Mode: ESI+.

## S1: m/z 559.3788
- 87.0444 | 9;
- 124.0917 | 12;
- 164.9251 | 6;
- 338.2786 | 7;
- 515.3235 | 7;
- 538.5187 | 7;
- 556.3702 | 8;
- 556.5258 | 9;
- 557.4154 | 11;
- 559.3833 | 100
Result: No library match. No confident formula. By mass alone: 87.0444 C4H7O2+. RT 9.5 min.

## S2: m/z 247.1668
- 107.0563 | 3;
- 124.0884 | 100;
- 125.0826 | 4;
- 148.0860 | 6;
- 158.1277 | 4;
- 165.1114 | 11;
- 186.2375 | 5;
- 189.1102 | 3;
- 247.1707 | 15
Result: Best ion formula, uncertain: C12H19N6+. A better scan would help confirm this. RT 9.6 min.

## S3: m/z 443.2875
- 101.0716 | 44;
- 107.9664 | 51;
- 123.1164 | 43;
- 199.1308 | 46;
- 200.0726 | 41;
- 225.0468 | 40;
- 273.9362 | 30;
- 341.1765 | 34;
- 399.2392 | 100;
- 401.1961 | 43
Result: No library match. No confident formula. By mass alone: 123.1164 C9H15+, 101.0716 C4H9N2O+. RT 9.6 min.

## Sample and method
Acquired on: maXis
Study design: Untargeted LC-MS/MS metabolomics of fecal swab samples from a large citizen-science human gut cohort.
Run type: blank
Dataset: AmericanGut3K dataset
